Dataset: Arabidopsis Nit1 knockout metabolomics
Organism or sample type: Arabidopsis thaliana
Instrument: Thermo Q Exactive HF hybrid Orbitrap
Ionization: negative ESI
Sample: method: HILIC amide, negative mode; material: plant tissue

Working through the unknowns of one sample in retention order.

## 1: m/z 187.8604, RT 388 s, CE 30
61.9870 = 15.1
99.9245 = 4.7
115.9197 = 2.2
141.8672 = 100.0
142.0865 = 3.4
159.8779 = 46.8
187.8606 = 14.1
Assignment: Reads as inorganic or metal-containing ion.

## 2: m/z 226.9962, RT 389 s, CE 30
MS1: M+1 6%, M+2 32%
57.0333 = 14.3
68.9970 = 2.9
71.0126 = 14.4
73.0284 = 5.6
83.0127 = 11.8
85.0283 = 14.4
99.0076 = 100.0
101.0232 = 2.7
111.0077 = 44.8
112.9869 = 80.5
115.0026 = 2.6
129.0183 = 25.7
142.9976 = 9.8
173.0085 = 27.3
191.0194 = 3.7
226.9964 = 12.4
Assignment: Likely formula C6H9ClO7 ([M-H]-, ion C6H8ClO7-).
Candidates, with the chance of each: O=C1OC(C(O)CO)C2(O)OC12O as [M+Cl]- 0.08 | 5-[(1S)-1,2-dihydroxyethyl]-4-hydroperoxyoxolane-2,3-dione, O=C1OC(C(O)CO)C(OO)C1=O as [M+Cl]- 0.07 | 5-[(1S)-1,2-dihydroxyethyl]-3,3-dihydroxyoxolane-2,4-dione, O=C1OC(C(O)CO)C(=O)C1(O)O as [M+Cl]- 0.06 | O=C(O)C(O)C(O)C(Cl)C(O)C(=O)O as [M-H]- (in silico) 0.04 | not listed 0.75
Peaks: 57.0333 C3H5O- | 71.0126 C3H3O2- | 73.0284 C3H5O2- | 83.0127 C4H3O2- | 85.0283 C4H5O2- | 99.0076 C4H3O3- | 111.0077 C5H3O3- | 112.9869 C4HO4- | 129.0183 C5H5O4- loss of CH3ClO3 | 142.9976 C5H3O5- loss of CH5ClO2 | 173.0085 C6H5O6- loss of H3ClO | 226.9964 C6H8ClO7- precursor

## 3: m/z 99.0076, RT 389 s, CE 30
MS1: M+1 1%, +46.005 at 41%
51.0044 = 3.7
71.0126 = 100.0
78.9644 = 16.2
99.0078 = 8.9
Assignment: Best ion formula, uncertain: C4H3O3-. This scan alone may not settle the call.
Peaks: 71.0126 C3H3O2- loss of CO | 99.0078 C4H3O3- precursor

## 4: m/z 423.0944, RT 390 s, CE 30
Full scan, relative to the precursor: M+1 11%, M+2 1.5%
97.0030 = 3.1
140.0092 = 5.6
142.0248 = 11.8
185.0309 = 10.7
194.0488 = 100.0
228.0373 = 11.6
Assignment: Tentative formulas, best first: C20H15N4O7-, score 0.15.

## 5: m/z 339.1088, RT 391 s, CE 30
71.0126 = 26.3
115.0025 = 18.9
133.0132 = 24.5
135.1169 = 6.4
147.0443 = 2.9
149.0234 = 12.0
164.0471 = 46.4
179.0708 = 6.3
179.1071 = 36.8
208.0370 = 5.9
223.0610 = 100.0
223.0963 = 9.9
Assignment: Likely formula C16H20O8 ([M-H]-, ion C16H19O8-). The spectrum may be mixed.
Peaks: 71.0126 C3H3O2- | 115.0025 C4H3O4- | 133.0132 C4H5O5- | 135.1169 C10H15- | 149.0234 C8H5O3- | 179.0708 C10H11O3- | 179.1071 C11H15O2- | 223.0610 C11H11O5- | 223.0963 C12H15O4-

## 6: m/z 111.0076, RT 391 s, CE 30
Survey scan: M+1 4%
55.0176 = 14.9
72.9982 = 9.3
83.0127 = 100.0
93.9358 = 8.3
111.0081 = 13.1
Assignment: Likely formula C5H4O3 ([M-H]-, ion C5H3O3-). This scan alone may not settle the call.
Peaks: 55.0176 C3H3O- loss of C2O2 | 83.0127 C4H3O2- loss of CO | 111.0081 C5H3O3- precursor

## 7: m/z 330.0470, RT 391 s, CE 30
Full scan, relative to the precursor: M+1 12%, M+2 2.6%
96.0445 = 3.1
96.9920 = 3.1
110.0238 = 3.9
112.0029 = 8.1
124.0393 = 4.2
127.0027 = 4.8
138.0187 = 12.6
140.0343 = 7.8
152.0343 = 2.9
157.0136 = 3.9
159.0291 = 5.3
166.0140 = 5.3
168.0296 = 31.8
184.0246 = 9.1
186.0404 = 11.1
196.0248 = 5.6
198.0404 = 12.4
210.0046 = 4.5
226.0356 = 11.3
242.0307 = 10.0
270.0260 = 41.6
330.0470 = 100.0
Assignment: Mass differences fit C2H4O2 to 270.0260. Small ions: 127.0027 C5H3O4-, 112.0029 C4H2NO3-.

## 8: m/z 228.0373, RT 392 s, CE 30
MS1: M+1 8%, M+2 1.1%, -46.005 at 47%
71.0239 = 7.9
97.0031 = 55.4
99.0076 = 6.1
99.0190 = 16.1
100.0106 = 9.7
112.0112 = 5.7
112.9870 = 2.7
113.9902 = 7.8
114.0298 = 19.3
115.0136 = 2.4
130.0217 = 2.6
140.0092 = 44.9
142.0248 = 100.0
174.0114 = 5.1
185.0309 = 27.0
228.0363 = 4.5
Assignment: Best ion formula, uncertain: C6H6N5O5-.
Peaks: 71.0239 C2H3N2O- | 97.0031 C3HN2O2- | 99.0190 C3H3N2O2- | 114.0298 C3H4N3O2- | 140.0092 C4H2N3O3- loss of C2H4N2O2 | 142.0248 C4H4N3O3- loss of C2H2N2O2 | 185.0309 C5H5N4O4- loss of HNCO | 228.0363 C6H6N5O5- precursor

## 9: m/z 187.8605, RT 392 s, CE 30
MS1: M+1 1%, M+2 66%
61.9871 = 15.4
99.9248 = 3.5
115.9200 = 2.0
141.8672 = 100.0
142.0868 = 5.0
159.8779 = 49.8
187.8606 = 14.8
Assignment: Reads as inorganic or metal-containing ion.

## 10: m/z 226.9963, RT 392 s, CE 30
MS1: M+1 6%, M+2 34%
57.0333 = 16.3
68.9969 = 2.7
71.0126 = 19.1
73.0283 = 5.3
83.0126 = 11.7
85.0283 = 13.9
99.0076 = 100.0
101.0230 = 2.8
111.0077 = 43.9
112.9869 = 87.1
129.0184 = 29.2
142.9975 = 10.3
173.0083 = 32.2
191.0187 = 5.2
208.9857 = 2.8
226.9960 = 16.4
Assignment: Likely formula C6H9ClO7 ([M-H]-, ion C6H8ClO7-).
Candidates, with the chance of each: O=C1OC(C(O)CO)C2(O)OC12O as [M+Cl]- 0.08 | 5-[(1S)-1,2-dihydroxyethyl]-4-hydroperoxyoxolane-2,3-dione, O=C1OC(C(O)CO)C(OO)C1=O as [M+Cl]- 0.07 | 5-[(1S)-1,2-dihydroxyethyl]-3,3-dihydroxyoxolane-2,4-dione, O=C1OC(C(O)CO)C(=O)C1(O)O as [M+Cl]- 0.06 | O=C(O)C(O)C(O)C(Cl)C(O)C(=O)O as [M-H]- (in silico) 0.04 | not listed 0.75
Peaks: 57.0333 C3H5O- | 71.0126 C3H3O2- | 73.0283 C3H5O2- | 83.0126 C4H3O2- | 85.0283 C4H5O2- | 99.0076 C4H3O3- | 111.0077 C5H3O3- | 112.9869 C4HO4- | 129.0184 C5H5O4- loss of CH3ClO3 | 142.9975 C5H3O5- loss of CH5ClO2 | 173.0083 C6H5O6- loss of H3ClO | 191.0187 C6H7O7- loss of HCl | 226.9960 C6H8ClO7- precursor

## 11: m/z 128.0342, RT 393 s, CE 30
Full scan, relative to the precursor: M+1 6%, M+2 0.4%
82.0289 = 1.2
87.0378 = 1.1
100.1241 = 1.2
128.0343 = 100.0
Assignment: Best ion formula, uncertain: C5H6NO3-.

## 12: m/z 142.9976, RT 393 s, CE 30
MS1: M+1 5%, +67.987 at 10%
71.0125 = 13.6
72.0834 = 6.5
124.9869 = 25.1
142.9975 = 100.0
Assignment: Best ion formula, uncertain: C5H3O5-.
Peaks: 71.0125 C3H3O2- loss of C2O3 | 142.9975 C5H3O5- precursor

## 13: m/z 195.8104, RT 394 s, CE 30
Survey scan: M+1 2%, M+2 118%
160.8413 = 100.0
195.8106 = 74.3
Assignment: Reads as inorganic or metal-containing ion.

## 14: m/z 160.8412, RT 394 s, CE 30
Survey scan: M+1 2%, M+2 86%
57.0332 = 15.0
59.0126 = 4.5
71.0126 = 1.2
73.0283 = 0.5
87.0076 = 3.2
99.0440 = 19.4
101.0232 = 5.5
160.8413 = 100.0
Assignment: No annotation.

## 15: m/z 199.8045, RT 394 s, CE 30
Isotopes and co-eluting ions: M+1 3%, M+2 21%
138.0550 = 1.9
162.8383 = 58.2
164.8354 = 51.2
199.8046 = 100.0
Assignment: Reads as inorganic or metal-containing ion. This scan alone may not settle the call.

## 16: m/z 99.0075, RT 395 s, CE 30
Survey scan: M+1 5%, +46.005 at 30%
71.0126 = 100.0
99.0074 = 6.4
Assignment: The ion is C4H3O3-. This scan alone may not settle the call.
Peaks: 71.0126 C3H3O2- loss of CO | 99.0074 C4H3O3- precursor

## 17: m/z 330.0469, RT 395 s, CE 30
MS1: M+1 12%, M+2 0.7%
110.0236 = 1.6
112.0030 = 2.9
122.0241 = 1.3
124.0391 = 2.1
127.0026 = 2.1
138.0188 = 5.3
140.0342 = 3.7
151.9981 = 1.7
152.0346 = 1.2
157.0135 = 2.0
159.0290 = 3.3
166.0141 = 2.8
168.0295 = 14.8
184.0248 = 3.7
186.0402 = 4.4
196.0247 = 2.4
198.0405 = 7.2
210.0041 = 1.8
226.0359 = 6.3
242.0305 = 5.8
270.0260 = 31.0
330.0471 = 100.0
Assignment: Small ions: 112.0030 C4H2NO3-.

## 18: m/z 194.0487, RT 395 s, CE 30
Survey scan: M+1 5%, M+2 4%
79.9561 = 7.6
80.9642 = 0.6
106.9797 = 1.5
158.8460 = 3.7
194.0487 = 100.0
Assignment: [M-H]- of C6H13NO4S, probably MES, O=S(=O)(O)CCN1CCOCC1. Class: Oxazinanes.
Candidates for C6H13NO4S [M-H]-, with the chance of each: MES, O=S(=O)(O)CCN1CCOCC1 0.81 | not listed 0.19
Peaks: 80.9642 HO3S- | 106.9797 C2H3O3S- loss of C4H9NO | 194.0487 C6H12NO4S- precursor

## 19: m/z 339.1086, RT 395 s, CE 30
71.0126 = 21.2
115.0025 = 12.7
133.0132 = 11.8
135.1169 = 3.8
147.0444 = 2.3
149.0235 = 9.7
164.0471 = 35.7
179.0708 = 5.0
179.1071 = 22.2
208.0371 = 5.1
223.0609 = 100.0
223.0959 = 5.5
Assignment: Likely formula C16H20O8 ([M-H]-, ion C16H19O8-). The spectrum may be mixed.
Peaks: 71.0126 C3H3O2- | 115.0025 C4H3O4- | 133.0132 C4H5O5- | 149.0235 C8H5O3- | 179.0708 C10H11O3- | 179.1071 C11H15O2- | 223.0609 C11H11O5- | 223.0959 C12H15O4-

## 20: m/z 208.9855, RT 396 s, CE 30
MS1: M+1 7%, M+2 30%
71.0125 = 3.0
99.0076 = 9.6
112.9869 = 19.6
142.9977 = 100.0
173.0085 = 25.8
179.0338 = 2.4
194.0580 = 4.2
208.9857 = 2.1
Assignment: [M+Cl]- of C6H6O6; a weak lead is Dehydroascorbic acid, O=C1OC(C(O)CO)C(=O)C1=O or something close to it.
Candidates for C6H6O6 [M+Cl]-, with the chance of each: Dehydroascorbic acid, O=C1OC(C(O)CO)C(=O)C1=O 0.40 | not listed 0.60
Peaks: 99.0076 C4H3O3- | 112.9869 C4HO4- loss of C2H5ClO2 | 142.9977 C5H3O5- loss of CH3ClO | 173.0085 C6H5O6- loss of HCl | 208.9857 C6H6ClO6- precursor

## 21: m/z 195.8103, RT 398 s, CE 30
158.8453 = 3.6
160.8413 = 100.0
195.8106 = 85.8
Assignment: Reads as inorganic or metal-containing ion. This scan alone may not settle the call.

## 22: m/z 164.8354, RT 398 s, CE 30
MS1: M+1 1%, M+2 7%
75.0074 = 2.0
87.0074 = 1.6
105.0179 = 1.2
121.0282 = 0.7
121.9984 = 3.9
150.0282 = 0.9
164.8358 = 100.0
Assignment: Unassigned.
